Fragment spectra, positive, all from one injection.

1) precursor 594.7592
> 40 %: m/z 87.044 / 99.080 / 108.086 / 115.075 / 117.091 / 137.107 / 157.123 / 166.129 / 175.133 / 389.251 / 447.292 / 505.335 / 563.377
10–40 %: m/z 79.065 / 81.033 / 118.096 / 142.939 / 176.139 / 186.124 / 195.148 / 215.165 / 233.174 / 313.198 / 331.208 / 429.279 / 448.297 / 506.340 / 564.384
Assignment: Small ions: 87.044 C4H7O2+. Elutes at 10.6 min.

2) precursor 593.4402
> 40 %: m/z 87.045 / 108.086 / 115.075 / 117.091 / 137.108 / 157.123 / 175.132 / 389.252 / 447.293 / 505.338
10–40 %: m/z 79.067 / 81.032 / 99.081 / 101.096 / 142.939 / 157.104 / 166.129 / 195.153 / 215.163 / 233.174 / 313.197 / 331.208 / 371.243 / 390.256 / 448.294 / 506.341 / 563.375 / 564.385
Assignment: Small ions: 87.045 C4H7O2+. Elutes at 10.6 min.

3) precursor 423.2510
> 40 %: m/z 152.995 [C3H6O5P+] / 180.990 [C4H6O6P+]
10–40 %: m/z 134.984 [C3H4O4P+] / 162.980 [C4H4O5P+] / 199.002
≤ 10 %: m/z 115.966 / 124.086 / 181.993 / 237.055 [C8H14O6P+] / 421.216
Assignment: [M+H]+ of C20H39O7P; best candidate, uncertain: dibutyl 2-dibutoxyphosphorylbutanedioate, CCCCOC(=O)CC(C(=O)OCCCC)P(=O)(OCCCC)OCCCC. A better scan would help confirm this. Confidence 0.58. Elutes at 10.6 min.
Structure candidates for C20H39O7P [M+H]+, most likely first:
dibutyl 2-dibutoxyphosphorylbutanedioate, CCCCOC(=O)CC(C(=O)OCCCC)P(=O)(OCCCC)OCCCC, p=58%
not listed, p=42%

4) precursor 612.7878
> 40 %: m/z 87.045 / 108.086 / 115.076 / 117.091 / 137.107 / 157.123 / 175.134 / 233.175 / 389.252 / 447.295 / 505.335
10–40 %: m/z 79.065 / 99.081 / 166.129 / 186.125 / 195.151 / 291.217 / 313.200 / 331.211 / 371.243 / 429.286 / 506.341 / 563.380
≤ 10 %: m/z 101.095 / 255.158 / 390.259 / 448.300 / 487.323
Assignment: Small ions: 87.045 C4H7O2+. Elutes at 10.8 min.

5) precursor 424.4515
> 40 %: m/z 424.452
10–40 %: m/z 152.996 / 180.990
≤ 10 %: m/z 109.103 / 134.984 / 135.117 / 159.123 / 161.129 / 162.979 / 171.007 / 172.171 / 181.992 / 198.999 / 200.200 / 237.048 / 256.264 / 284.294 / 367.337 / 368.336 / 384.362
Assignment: The ion is C28H58NO+. A better scan would help confirm this. Elutes at 10.9 min.

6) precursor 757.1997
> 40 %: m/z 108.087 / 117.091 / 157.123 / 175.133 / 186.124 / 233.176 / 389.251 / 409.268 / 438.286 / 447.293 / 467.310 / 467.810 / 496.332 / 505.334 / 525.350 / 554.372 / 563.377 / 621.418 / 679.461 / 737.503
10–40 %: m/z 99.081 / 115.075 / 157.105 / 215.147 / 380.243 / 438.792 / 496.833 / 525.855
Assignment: Unknown. Elutes at 11.0 min.

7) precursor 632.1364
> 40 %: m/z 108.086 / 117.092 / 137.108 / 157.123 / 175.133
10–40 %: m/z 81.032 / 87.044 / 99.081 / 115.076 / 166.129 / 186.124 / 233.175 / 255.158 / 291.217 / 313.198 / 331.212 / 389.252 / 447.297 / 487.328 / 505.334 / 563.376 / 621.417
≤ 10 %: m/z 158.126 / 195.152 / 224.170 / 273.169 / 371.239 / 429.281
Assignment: Small ions: 137.108 C8H13N2+, 87.044 C4H7O2+. Elutes at 11.0 min.

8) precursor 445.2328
> 40 %: m/z 443.335 / 445.232 [C20H39NaO7P+ (precursor)]
10–40 %: m/z 179.069 / 259.034 [C8H13NaO6P+] / 315.099 [C12H21NaO6P+] / 333.107 [C12H23NaO7P+] / 389.172 [C16H31NaO7P+]
≤ 10 %: m/z 163.076 [C10H11O2+] / 231.041 / 316.103 / 390.178
Assignment: Tentative composition C20H39NaO7P+. Likely class: Organic phosphonic acids and derivatives. Confidence 0.90. Elutes at 11.1 min.

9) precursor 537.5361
> 40 %: m/z 282.280 [C18H36NO+]
10–40 %: m/z 281.297 [C18H37N2+] / 283.283 / 299.305 [C18H39N2O+] / 336.802 / 381.800 / 426.798
≤ 10 %: m/z 254.251 / 300.307 / 309.813 / 318.793 / 337.807 / 354.814 / 363.790 / 408.789 / 444.809 / 453.782 / 471.800 / 489.805
Assignment: [M+H]+ of C34H68N2O2; a weak lead is N-[2-(hexadecanoylamino)ethyl]hexadecanamide, CCCCCCCCCCCCCCCC(=O)NCCNC(=O)CCCCCCCCCCCCCCC or something close to it. Likely class: Fatty Acyls. Confidence 0.66. Elutes at 11.4 min.
Structure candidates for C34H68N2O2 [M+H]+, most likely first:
N-[2-(hexadecanoylamino)ethyl]hexadecanamide, CCCCCCCCCCCCCCCC(=O)NCCNC(=O)CCCCCCCCCCCCCCC, p=66%
not listed, p=34%

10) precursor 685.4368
> 40 %: m/z 685.435 [C42H63NaO4P+ (precursor)]
≤ 10 %: m/z 115.076 / 117.090 / 174.073 / 175.069 / 203.095 / 204.096 / 232.112 / 247.049 [C11H13NaO3P+] / 249.063 [C11H15NaO3P+] / 261.136 / 262.132 / 290.153 / 307.106 / 380.246 / 389.254 / 409.266 / 426.236 / 438.291 / 447.294 / 456.266 / 467.312 / 503.318 / 505.336 / 563.381 / 619.407 / 621.427 / 679.461
Assignment: Tentative composition C42H63NaO4P+. Another ion of the same compound would help confirm this. Confidence 0.77. Elutes at 11.4 min.

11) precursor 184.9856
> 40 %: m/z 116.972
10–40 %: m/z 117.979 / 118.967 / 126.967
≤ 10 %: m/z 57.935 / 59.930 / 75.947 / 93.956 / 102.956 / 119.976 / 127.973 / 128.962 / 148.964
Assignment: Likely inorganic or metal-containing ion. Confidence 0.80. Elutes at 11.4 min.

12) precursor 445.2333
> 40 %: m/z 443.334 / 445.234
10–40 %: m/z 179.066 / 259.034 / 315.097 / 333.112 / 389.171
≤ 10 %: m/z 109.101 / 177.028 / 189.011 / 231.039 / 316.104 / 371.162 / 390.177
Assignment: Tentative composition C20H39NaO7P+. Elutes at 11.7 min.

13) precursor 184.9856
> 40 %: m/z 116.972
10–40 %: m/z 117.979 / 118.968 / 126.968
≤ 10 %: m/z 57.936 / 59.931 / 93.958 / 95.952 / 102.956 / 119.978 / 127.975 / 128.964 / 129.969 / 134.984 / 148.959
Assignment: Likely inorganic or metal-containing ion. Confidence 0.80. Elutes at 11.8 min.

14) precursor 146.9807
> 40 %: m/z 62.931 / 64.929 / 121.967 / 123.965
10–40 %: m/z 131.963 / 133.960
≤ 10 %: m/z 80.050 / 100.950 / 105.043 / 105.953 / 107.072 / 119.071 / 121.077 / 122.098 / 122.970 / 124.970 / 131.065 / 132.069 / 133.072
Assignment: Likely inorganic or metal-containing ion. Confidence 0.80. Elutes at 12.2 min.

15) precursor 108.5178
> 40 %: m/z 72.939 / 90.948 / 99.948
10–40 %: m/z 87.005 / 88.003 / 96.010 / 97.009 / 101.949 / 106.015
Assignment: Likely inorganic or metal-containing ion. Confidence 0.80. Elutes at 12.3 min.

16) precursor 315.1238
> 40 %: m/z 149.060 [C9H9O2+ from *CCOC(=O)c1ccccc1]
10–40 %: m/z 105.034 [C7H5O+ benzoyl] / 150.063
≤ 10 %: m/z 106.038 / 174.900 / 192.911 / 210.920
Assignment: Likely Diethylene glycol dibenzoate, O=C(OCCOCCOC(=O)c1ccccc1)c1ccccc1 (C18H18O5, [M+H]+). A better scan would help confirm this. Confidence 0.87. Elutes at 12.3 min.
Structure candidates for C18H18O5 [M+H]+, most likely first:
Diethylene glycol dibenzoate, O=C(OCCOCCOC(=O)c1ccccc1)c1ccccc1, p=87%
not listed, p=13%

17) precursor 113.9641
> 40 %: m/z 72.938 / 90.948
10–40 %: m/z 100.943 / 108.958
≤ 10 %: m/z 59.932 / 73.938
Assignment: Likely inorganic or metal-containing ion. Confidence 0.80. Elutes at 12.4 min.

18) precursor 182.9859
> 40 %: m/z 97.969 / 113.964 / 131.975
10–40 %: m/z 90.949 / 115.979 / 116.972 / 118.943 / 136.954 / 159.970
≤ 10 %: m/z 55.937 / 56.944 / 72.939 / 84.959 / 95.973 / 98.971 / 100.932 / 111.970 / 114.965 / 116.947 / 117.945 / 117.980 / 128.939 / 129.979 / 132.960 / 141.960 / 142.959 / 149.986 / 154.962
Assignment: Likely inorganic or metal-containing ion. Confidence 0.80. Elutes at 12.4 min.

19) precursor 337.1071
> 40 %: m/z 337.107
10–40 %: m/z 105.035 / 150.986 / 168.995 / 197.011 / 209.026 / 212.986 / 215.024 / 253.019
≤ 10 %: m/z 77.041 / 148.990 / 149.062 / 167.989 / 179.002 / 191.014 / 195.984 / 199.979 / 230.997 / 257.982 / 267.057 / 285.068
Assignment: Tentative composition C18H18NaO5+. A better scan would help confirm this. Elutes at 12.5 min.

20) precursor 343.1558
> 40 %: m/z 105.034 [C7H5O+] / 163.077 [C10H11O2+]
10–40 %: m/z 149.060 [C9H9O2+]
≤ 10 %: m/z 95.050 / 106.039 / 150.987 / 164.079 / 195.014 / 212.987 / 239.004 / 283.029
Assignment: [M+H]+ of C20H22O5; best candidate, uncertain: Di(propylene glycol) dibenzoate, CC(COCC(C)OC(=O)c1ccccc1)OC(=O)c1ccccc1. Likely class: Benzene and substituted derivatives. Confidence 0.59. Elutes at 12.5 min.
Structure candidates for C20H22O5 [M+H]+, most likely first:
Di(propylene glycol) dibenzoate, CC(COCC(C)OC(=O)c1ccccc1)OC(=O)c1ccccc1, p=59%
2-(2-benzoyloxypropoxy)propyl benzoate, CC(COC(=O)c1ccccc1)OCC(C)OC(=O)c1ccccc1, p=11%
3-(3-benzoyloxypropoxy)propyl benzoate, O=C(OCCCOCCCOC(=O)c1ccccc1)c1ccccc1, p=10%
2-(1-benzoyloxypropan-2-yloxy)propyl benzoate, CC(COC(=O)c1ccccc1)OC(C)COC(=O)c1ccccc1, p=9%
not listed, p=11%

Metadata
Species: Homo sapiens
Acquired on: maXis
Study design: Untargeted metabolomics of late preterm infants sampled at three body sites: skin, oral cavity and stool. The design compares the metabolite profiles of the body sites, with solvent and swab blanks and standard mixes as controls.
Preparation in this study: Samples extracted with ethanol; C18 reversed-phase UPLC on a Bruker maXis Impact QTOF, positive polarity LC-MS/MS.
Material: oral cavity swab
Clinical group: healthy late preterm infant
Method: C18 RP-UPLC maXis Impact positive mode
Accession: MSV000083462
